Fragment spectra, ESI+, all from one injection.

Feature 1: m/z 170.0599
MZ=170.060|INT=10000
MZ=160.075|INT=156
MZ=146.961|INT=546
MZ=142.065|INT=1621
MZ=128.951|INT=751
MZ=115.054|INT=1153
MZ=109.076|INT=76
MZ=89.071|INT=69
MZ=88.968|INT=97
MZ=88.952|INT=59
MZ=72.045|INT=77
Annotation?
[M+H-H2O]+ of C11H9NO2; best candidate, uncertain: Indoleacrylic acid, O=C(O)C=Cc1c[nH]c2ccccc12. tR 0.9 min.
Fragment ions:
- 115.054 C9H7+ (C2HNO lost)
- 142.065 C10H8N+ (CO lost)
- 170.060 C11H8NO+ precursor
Possible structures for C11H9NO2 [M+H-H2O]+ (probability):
- Indoleacrylic acid, O=C(O)C=Cc1c[nH]c2ccccc12 (0.63)
- 3-amino-2-naphthoic acid, Nc1cc2ccccc2cc1C(=O)O (0.11)
- not listed (0.26)

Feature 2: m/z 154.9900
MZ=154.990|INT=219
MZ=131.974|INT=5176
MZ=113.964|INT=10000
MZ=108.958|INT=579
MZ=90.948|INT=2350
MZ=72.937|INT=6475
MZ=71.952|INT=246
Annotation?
Likely inorganic or metal-containing ion. tR 0.7 min.

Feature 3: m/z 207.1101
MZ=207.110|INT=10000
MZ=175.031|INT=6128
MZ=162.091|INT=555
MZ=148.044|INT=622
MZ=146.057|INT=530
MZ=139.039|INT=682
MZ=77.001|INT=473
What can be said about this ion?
Ion formula C9H16N2NaO2+; adduct and structure open. Another ion of the same compound would help confirm this. tR 0.7 min.

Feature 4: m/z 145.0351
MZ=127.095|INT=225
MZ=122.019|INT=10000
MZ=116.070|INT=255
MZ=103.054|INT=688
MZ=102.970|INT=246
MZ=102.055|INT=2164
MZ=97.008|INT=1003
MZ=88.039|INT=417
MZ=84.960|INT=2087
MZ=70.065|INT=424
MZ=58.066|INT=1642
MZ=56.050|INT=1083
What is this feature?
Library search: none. No formula scored well. tR 0.6 min.

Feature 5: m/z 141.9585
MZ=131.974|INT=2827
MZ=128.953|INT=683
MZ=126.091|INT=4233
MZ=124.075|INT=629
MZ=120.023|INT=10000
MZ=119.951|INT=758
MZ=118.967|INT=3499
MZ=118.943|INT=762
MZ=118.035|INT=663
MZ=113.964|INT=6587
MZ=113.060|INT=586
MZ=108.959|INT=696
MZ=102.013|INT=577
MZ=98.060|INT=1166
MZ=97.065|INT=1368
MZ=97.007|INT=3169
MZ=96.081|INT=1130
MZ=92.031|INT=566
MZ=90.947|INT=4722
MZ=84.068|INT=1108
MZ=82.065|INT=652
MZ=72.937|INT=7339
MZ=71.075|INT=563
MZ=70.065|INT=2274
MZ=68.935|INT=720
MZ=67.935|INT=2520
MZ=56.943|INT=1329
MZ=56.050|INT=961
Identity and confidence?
Likely inorganic or metal-containing ion. tR 0.6 min.

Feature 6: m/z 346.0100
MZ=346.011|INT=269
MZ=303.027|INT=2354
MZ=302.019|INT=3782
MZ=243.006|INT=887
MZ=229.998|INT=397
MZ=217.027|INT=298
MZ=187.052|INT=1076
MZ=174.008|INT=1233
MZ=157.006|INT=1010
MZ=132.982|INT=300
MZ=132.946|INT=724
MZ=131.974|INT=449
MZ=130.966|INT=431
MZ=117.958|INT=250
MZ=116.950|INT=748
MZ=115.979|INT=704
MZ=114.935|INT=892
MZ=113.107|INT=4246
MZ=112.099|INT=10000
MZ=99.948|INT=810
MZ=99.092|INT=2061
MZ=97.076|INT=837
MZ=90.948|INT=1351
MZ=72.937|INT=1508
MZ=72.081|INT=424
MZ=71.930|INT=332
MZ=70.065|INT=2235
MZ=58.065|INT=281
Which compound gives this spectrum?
Probably not a sample metabolite as such: iron adduct ion, FeC10H14N2O8+. tR 0.6 min.

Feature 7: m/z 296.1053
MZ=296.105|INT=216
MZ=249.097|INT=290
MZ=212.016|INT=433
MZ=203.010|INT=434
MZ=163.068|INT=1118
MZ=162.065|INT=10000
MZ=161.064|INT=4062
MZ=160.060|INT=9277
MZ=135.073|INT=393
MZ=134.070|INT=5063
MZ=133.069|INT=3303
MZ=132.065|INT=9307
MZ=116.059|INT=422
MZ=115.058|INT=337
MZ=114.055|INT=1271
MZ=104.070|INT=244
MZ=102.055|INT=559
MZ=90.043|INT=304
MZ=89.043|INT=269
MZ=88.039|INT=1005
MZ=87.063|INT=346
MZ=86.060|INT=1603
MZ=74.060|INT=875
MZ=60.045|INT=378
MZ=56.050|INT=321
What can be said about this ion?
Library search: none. No formula scored well. Low-mass fragments fit 132.065 C5H10NO3+, 114.055 C5H8NO2+, 102.055 C4H8NO2+, 88.039 C3H6NO2+, 86.060 C4H8NO+, 74.060 C3H8NO+. tR 0.4 min.

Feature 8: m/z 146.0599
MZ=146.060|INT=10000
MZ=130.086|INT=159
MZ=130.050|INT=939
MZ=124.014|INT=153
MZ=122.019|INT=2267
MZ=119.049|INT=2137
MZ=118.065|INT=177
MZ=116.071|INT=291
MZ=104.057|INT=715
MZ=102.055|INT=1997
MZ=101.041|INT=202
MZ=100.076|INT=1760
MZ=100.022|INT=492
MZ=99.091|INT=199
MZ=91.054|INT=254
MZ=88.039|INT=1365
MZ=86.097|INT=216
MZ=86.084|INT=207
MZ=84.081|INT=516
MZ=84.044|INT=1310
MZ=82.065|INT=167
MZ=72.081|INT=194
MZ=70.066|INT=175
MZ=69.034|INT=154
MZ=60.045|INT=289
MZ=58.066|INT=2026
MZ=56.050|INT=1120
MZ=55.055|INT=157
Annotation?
Tentative composition C9H8NO+. Possibly formed in the source. tR 0.5 min.

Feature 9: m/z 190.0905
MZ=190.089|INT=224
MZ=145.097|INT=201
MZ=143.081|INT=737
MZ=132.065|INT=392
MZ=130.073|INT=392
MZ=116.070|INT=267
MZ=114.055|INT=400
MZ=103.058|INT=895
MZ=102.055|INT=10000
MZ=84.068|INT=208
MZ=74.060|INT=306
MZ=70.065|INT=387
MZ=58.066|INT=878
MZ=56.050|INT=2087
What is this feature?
[M+H]+ of C7H12N2O4; best candidate, uncertain: 2-[3-(carboxymethyl)imidazolidin-1-yl]acetic acid, O=C(O)CN1CCN(CC(=O)O)C1. The selected precursor is its M+1 isotope peak. tR 0.6 min.

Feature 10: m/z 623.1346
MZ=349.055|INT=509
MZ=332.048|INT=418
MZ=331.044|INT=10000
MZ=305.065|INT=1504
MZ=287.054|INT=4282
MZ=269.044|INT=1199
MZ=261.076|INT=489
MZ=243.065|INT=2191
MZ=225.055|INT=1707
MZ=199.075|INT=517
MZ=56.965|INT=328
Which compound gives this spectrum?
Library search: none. Ranked ion formulas (unconfirmed): C26H27N2O16+ (94% of fragment height); C38H23O9+ (90% of fragment height). tR 0.4 min.

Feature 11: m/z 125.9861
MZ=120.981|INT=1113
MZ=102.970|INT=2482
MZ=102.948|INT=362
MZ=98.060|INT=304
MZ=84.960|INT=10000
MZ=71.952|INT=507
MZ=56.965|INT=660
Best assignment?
Probably not a sample metabolite as such: calcium adduct ion, CaC3H4NO2+. tR 0.9 min.

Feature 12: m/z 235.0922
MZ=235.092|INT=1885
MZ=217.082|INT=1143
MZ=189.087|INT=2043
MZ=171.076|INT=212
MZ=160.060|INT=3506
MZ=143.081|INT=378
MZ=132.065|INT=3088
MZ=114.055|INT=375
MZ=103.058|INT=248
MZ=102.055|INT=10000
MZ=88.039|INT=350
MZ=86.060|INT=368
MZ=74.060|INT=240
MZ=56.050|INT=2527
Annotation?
Likely Ethylenediaminetriacetic acid, O=C(O)CNCCN(CC(=O)O)CC(=O)O (C8H14N2O6, [M+H]+). Likely class: Carboxylic acids and derivatives. tR 0.3 min.
Fragment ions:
- 56.050 C3H6N+
- 102.055 C4H8NO2+ (piece *CCNCC(=O)O)
- 132.065 C5H10NO3+
- 160.060 C6H10NO4+ (piece *CCN(CC(=O)O)CC(=O)O)
- 189.087 C7H13N2O4+ (CH2O2 lost)
- 217.082 C8H13N2O5+ (H2O lost)
- 235.092 C8H15N2O6+ precursor
Possible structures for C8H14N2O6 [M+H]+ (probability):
- Ethylenediaminetriacetic acid, O=C(O)CNCCN(CC(=O)O)CC(=O)O (0.71)
- not listed (0.29)

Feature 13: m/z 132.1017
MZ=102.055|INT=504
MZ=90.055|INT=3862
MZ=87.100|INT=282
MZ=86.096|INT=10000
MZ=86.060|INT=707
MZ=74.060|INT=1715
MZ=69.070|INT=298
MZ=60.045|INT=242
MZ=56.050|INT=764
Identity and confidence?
Tentatively Leucine, CC(C)CC(N)C(=O)O or a related isomer (C6H13NO2, [M+H]+). Likely class: Carboxylic acids and derivatives. tR 0.4 min.
Fragment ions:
- 56.050 C3H6N+ (C3H8O2 lost)
- 74.060 C3H8NO+ (C3H6O lost)
- 86.060 C4H8NO+ (C2H6O lost)
- 86.096 C5H12N+ (CH2O2 lost)
- 90.055 C3H8NO2+ (C3H6 lost)
- 102.055 C4H8NO2+ (C2H6 lost)
Possible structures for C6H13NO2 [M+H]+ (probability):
- Leucine, CC(C)CC(N)C(=O)O (0.56)
- Isoleucine, CCC(C)C(N)C(=O)O (0.06)
- not listed (0.38)

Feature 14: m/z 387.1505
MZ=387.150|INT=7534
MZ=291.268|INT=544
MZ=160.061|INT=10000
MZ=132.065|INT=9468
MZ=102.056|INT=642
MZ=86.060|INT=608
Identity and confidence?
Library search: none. Ranked ion formulas (unconfirmed): C15H23N4O8+ (91% of fragment height). Low-mass fragments fit 132.065 C5H10NO3+, 102.056 C4H8NO2+, 86.060 C4H8NO+. tR 0.5 min.

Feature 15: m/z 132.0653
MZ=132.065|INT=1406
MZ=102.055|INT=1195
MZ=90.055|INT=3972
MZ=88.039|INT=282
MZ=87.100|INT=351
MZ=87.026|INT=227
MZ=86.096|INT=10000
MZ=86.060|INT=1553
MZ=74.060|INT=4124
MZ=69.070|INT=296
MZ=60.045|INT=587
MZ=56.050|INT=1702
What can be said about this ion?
C5H10NO3+; most likely C5H9NO3 as [M+H]+. No structure assigned. Likely class: Carboxylic acids and derivatives. tR 0.4 min.
Fragment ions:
- 56.050 C3H6N+ (C2H4O3 lost)
- 60.045 C2H6NO+ (C3H4O2 lost)
- 74.060 C3H8NO+ (C2H2O2 lost)
- 86.060 C4H8NO+ (CH2O2 lost)
- 90.055 C3H8NO2+ (C2H2O lost)
- 102.055 C4H8NO2+ (CH2O lost)
- 132.065 C5H10NO3+ precursor
Possible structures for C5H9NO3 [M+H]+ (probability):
- N-acetylalanine, CC(=O)NC(C)C(=O)O (0.25)
- not listed (0.75)

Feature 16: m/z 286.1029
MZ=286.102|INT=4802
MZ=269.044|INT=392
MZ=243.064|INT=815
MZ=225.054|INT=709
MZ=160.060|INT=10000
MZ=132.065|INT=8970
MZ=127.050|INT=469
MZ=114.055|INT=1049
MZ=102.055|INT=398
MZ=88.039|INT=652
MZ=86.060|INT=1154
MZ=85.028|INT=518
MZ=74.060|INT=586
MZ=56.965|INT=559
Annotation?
Tentative composition C11H16N3O6+. Likely class: Carboxylic acids and derivatives. tR 0.4 min.
Fragment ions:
- 74.060 C3H8NO+
- 85.028 C4H5O2+
- 86.060 C4H8NO+
- 88.039 C3H6NO2+
- 114.055 C5H8NO2+
- 127.050 C5H7N2O2+
- 132.065 C5H10NO3+
- 160.060 C6H10NO4+
- 286.102 C11H16N3O6+ precursor
Possible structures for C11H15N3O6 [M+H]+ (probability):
- Cc1ncc(C(=O)O)n1CCN(CC(=O)O)CC(=O)O (in silico) (0.07)
- Cc1cn(CCN(CC(=O)O)CC(=O)O)c(=O)[nH]c1=O (in silico) (0.03)
- not listed (0.90)

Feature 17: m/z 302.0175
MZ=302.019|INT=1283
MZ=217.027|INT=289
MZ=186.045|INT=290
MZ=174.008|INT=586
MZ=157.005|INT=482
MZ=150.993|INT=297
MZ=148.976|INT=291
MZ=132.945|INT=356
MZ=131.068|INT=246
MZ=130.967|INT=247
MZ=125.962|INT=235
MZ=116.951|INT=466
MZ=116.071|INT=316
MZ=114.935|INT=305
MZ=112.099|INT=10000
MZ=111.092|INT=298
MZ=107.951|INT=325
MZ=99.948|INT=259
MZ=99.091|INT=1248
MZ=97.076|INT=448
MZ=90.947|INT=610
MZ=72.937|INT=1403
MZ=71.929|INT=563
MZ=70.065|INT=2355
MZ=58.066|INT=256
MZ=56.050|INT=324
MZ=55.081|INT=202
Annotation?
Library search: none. Ranked ion formulas (unconfirmed): C11H13ClN3OS2+ (48% of fragment height). Low-mass fragments fit 99.091 C5H11N2+, 70.065 C4H8N+. Often a marker: 70.065 (proline immonium); isomers are possible. tR 0.5 min.

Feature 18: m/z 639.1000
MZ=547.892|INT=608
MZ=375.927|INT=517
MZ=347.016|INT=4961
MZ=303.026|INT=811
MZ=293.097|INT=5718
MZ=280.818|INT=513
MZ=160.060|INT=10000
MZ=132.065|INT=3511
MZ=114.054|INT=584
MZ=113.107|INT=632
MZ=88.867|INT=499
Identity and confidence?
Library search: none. No formula scored well. Low-mass fragments fit 132.065 C5H10NO3+, 114.054 C5H8NO2+, 113.107 C6H13N2+. tR 0.5 min.

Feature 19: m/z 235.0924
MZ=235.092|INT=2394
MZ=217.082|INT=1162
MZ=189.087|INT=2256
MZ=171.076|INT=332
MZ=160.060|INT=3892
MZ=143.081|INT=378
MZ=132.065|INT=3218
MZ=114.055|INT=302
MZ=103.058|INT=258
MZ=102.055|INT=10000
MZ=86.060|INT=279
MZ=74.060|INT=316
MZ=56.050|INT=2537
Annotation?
Likely Ethylenediaminetriacetic acid, O=C(O)CNCCN(CC(=O)O)CC(=O)O (C8H14N2O6, [M+H]+). Likely class: Carboxylic acids and derivatives. tR 0.9 min.
Fragment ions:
- 56.050 C3H6N+
- 102.055 C4H8NO2+ (piece *CCNCC(=O)O)
- 132.065 C5H10NO3+
- 160.060 C6H10NO4+ (piece *CCN(CC(=O)O)CC(=O)O)
- 189.087 C7H13N2O4+ (CH2O2 lost)
- 217.082 C8H13N2O5+ (H2O lost)
- 235.092 C8H15N2O6+ precursor
Possible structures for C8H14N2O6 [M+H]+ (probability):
- Ethylenediaminetriacetic acid, O=C(O)CNCCN(CC(=O)O)CC(=O)O (0.71)
- not listed (0.29)

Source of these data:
Organism: Homo sapiens
Acquired on: Q Exactive
Preparation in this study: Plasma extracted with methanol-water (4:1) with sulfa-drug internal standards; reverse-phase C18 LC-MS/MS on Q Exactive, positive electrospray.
Material: blood plasma
Extract: methanol-water (4:1)
Sampling clock time: 8:05
Clinical group: healthy baseline
Method: C18 positive mode Q Exactive
Time: Visit2
Project: ONR Primary - Human-Plasma
MassIVE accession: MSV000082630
